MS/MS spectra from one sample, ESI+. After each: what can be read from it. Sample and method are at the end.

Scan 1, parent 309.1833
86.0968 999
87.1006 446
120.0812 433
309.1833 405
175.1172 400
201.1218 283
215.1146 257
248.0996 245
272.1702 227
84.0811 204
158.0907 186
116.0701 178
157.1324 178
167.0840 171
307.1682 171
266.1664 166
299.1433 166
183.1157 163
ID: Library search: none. Formula: undetermined. Low-mass fragments fit 120.0812 C8H10N+, 86.0968 C5H12N+, 84.0811 C5H10N+. Possible markers: 120.0812 (phenylalanine immonium), 86.0968 (leucine or isoleucine immonium), 84.0811 (lysine or pipecolate immonium). RT = 133 s

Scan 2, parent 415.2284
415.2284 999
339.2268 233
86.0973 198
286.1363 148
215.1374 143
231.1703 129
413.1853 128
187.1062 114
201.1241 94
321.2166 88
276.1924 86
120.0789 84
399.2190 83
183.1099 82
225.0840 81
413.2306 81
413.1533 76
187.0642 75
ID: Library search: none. Formula: undetermined. RT = 133 s

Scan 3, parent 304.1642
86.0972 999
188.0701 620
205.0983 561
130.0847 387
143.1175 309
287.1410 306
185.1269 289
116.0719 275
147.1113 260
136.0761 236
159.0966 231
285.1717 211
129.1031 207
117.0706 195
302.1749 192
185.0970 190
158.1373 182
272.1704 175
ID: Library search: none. Formula: undetermined. Low-mass fragments fit 136.0761 C8H10NO+, 86.0972 C5H12N+. Possible markers: 136.0761 (tyrosine immonium), 86.0972 (leucine or isoleucine immonium). RT = 134 s

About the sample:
Source: Mus musculus
Instrument: maXis
Preparation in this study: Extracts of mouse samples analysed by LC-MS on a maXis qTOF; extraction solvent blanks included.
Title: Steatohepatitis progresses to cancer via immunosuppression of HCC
Keywords: HCC, NAFLD, NASH
Repository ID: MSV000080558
